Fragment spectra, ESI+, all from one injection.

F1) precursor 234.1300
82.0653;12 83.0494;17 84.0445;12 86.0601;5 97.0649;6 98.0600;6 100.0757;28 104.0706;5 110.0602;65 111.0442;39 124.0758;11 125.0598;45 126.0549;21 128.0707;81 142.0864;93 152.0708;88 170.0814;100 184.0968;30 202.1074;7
By mass alone: 82.0653 C5H8N+. RT 180 s.

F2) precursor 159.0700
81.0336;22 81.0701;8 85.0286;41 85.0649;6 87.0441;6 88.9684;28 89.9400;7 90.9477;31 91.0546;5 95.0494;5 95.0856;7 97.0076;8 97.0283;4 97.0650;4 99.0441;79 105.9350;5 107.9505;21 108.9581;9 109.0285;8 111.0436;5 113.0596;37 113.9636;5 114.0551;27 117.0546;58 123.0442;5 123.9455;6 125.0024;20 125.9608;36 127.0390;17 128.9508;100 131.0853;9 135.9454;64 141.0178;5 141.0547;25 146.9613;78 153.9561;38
By mass alone: 95.0856 C7H11+, 85.0649 C5H9O+, 81.0701 C6H9+. RT 183 s.

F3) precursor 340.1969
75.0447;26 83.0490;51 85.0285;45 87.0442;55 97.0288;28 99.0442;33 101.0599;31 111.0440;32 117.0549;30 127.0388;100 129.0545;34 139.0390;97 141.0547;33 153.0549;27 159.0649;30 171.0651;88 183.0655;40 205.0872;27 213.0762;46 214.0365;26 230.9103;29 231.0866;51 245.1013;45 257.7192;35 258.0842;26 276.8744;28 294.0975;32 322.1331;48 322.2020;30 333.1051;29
Tentative composition C14H30NO8+. Estimated probability 0.57. RT 184 s.
Peaks: 75.0447 = C3H7O2+; 83.0490 = C5H7O+; 85.0285 = C4H5O2+; 87.0442 = C4H7O2+; 97.0288 = C5H5O2+; 99.0442 = C5H7O2+; 101.0599 = C5H9O2+; 111.0440 = C6H7O2+; 117.0549 = C5H9O3+; 127.0388 = C6H7O3+; 129.0545 = C6H9O3+; 139.0390 = C7H7O3+; 141.0547 = C7H9O3+; 153.0549 = C8H9O3+; 159.0649 = C7H11O4+; 171.0651 = C8H11O4+; 183.0655 = C9H11O4+; 245.1013 = C11H17O6+

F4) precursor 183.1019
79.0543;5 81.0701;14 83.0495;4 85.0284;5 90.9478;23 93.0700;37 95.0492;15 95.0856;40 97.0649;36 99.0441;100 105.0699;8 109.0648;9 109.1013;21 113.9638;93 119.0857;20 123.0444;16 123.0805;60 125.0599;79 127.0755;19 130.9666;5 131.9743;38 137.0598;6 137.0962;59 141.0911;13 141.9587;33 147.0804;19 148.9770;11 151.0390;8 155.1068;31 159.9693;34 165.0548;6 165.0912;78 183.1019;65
C10H15O3+; most likely C10H14O3 as [M+H]+. No structure assigned. Estimated probability 0.83. RT 189 s.
Peaks: 79.0543 = C6H7+; 81.0701 = C6H9+; 83.0495 = C5H7O+; 85.0284 = C4H5O2+; 93.0700 = C7H9+; 95.0492 = C6H7O+; 95.0856 = C7H11+; 97.0649 = C6H9O+; 99.0441 = C5H7O2+; 105.0699 = C8H9+; 109.0648 = C7H9O+; 109.1013 = C8H13+; 119.0857 = C9H11+; 123.0444 = C7H7O2+; 123.0805 = C8H11O+; 125.0599 = C7H9O2+; 127.0755 = C7H11O2+; 137.0598 = C8H9O2+; 137.0962 = C9H13O+; 141.0911 = C8H13O2+; 147.0804 = C10H11O+; 155.1068 = C9H15O2+; 165.0912 = C10H13O2+; 183.1019 = C10H15O3+ precursor

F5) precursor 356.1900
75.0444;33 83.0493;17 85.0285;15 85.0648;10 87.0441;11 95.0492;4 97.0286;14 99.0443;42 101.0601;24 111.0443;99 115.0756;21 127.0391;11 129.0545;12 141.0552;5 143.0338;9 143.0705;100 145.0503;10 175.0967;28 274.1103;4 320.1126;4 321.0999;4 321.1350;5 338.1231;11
Candidate ion formulas, none certain: C18H30NO4S+ 0.69. The first would be C18H29NO4S as [M+H]+. Under C18H30NO4S+: fragments: 274.1103 C12H20NO4S+, 175.0967 C8H15O4+, 145.0503 C6H9O4+, 143.0705 C7H11O3+, 143.0338 C6H7O4+, 141.0552 C7H9O3+, 129.0545 C6H9O3+, 127.0391 C6H7O3+, 115.0756 C6H11O2+, 111.0443 C6H7O2+, 101.0601 C5H9O2+, 99.0443 C5H7O2+, 97.0286 C5H5O2+, 95.0492 C6H7O+, 87.0441 C4H7O2+, 85.0648 C5H9O+, 85.0285 C4H5O2+, 83.0493 C5H7O+, 75.0444 C3H7O2+. RT 197 s.

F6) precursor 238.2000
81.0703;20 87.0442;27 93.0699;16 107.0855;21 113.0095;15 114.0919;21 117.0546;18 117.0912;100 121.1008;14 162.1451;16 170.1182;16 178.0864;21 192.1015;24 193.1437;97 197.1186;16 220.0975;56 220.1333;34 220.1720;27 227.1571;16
No annotation. RT 208 s.

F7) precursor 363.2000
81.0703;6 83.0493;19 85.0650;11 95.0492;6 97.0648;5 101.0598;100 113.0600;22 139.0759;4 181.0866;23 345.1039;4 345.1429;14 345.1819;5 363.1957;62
By mass alone: 113.0600 C6H9O2+, 101.0598 C5H9O2+, 97.0648 C6H9O+, 95.0492 C6H7O+, 85.0650 C5H9O+, 83.0493 C5H7O+, 81.0703 C6H9+. RT 210 s.

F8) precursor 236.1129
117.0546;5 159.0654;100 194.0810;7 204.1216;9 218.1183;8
[M+NH4]+ of C9H14O6, probably triacetin, CC(=O)OCC(COC(C)=O)OC(C)=O. Estimated probability 0.81. RT 211 s.
Peaks: 117.0546 = C5H9O3+; 159.0654 = C7H11O4+
Possible structures for C9H14O6 [M+NH4]+ (probability): 81% triacetin, CC(=O)OCC(COC(C)=O)OC(C)=O; 4% 1,1-diacetyloxypropan-2-yl acetate, CC(=O)OC(C)C(OC(C)=O)OC(C)=O; 15% other

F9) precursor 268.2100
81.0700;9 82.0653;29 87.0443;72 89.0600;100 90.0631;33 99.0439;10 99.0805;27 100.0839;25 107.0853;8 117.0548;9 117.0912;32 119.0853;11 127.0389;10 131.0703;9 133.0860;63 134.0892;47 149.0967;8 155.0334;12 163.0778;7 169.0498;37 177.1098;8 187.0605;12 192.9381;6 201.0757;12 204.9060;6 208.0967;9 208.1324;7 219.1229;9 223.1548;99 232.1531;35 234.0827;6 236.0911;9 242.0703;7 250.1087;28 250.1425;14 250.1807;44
By mass alone: 107.0853 C8H11+, 82.0653 C5H8N+, 81.0700 C6H9+. RT 212 s.

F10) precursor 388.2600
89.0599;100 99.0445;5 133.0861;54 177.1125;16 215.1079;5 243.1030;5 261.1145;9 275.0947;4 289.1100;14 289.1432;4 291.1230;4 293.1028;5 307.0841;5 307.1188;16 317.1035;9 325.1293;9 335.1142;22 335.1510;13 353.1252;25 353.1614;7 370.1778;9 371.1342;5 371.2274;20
By mass alone: 133.0861 C6H13O3+, 89.0599 C4H9O2+. Often a marker: 133.0861 (polyethylene glycol unit), 89.0599 (polyethylene glycol unit); isomers are possible. RT 220 s.

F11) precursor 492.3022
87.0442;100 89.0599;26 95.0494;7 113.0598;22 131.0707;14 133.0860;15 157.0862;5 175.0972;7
[M+NH4]+ of C20H42O12; a weak lead is OCCOCCOCCOCCOCCOOCCOCCOCCOCCOCCO or something close to it. Likely class: Organooxygen compounds. Estimated probability 0.52. RT 228 s.
Peaks: 87.0442 = C4H7O2+; 89.0599 = C4H9O2+; 95.0494 = C6H7O+; 113.0598 = C6H9O2+; 131.0707 = C6H11O3+; 133.0860 = C6H13O3+; 157.0862 = C8H13O3+; 175.0972 = C8H15O4+
Possible structures for C20H42O12 [M+NH4]+ (probability): 20% OCCOCCOCCOCCOCCOOCCOCCOCCOCCOCCO; 80% other

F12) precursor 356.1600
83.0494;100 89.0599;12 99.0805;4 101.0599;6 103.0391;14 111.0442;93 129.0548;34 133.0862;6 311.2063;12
By mass alone: 133.0862 C6H13O3+, 129.0548 C6H9O3+, 111.0442 C6H7O2+, 103.0391 C4H7O3+, 101.0599 C5H9O2+, 89.0599 C4H9O2+, 83.0494 C5H7O+. RT 230 s.

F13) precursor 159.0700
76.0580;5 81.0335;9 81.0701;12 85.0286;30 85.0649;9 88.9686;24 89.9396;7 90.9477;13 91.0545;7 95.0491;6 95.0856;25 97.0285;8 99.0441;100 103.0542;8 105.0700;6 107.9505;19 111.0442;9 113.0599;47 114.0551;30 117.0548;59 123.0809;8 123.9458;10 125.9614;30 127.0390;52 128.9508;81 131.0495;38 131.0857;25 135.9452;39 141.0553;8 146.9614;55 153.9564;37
By mass alone: 95.0856 C7H11+, 91.0545 C7H7+, 85.0649 C5H9O+, 81.0701 C6H9+. RT 231 s.

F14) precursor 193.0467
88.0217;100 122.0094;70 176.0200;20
[M+H]+ of C6H12N2OS2, probably (3-amino-3-oxopropyl) N,N-dimethylcarbamodithioate, CN(C)C(=S)SCCC(N)=O. Likely class: Carboxylic acids and derivatives. Estimated probability 0.72. RT 233 s.
Peaks: 88.0217 = C3H6NS+; 122.0094 = C3H8NS2+; 176.0200 = C6H10NOS2+
Possible structures for C6H12N2OS2 [M+H]+ (probability): 72% (3-amino-3-oxopropyl) N,N-dimethylcarbamodithioate, CN(C)C(=S)SCCC(N)=O; 28% other

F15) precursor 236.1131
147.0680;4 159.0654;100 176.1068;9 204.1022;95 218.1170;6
[M+NH4]+ of C9H14O6, probably triacetin, CC(=O)OCC(COC(C)=O)OC(C)=O. A better scan would help confirm this. Estimated probability 0.76. RT 235 s.
Peaks: 159.0654 = C7H11O4+
Possible structures for C9H14O6 [M+NH4]+ (probability): 76% triacetin, CC(=O)OCC(COC(C)=O)OC(C)=O; 4% 1,1-diacetyloxypropan-2-yl acetate, CC(=O)OC(C)C(OC(C)=O)OC(C)=O; 20% other

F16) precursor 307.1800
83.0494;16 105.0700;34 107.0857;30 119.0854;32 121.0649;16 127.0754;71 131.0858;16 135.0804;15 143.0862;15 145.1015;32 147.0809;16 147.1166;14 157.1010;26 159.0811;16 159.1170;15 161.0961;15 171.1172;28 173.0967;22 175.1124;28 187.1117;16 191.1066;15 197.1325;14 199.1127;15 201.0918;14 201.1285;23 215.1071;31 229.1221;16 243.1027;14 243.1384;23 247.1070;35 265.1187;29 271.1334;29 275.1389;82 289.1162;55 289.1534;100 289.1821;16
By mass alone: 171.1172 C13H15+, 159.1170 C12H15+, 157.1010 C12H13+, 147.1166 C11H15+, 145.1015 C11H13+, 143.0862 C11H11+, 135.0804 C9H11O+, 131.0858 C10H11+, 127.0754 C7H11O2+, 121.0649 C8H9O+, 119.0854 C9H11+, 107.0857 C8H11+, 105.0700 C8H9+, 83.0494 C5H7O+. RT 241 s.

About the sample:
Study organism: Coral reef
Study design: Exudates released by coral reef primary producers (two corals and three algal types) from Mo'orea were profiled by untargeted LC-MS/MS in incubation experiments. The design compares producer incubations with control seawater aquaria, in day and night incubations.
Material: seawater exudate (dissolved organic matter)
Setting: coral reef, Mo'orea (mesocosm incubation)
Dataset: IIN - Coral Reef Metabolites Moorea
Keywords: GNPS, iin, coral reef, Moorea
MassIVE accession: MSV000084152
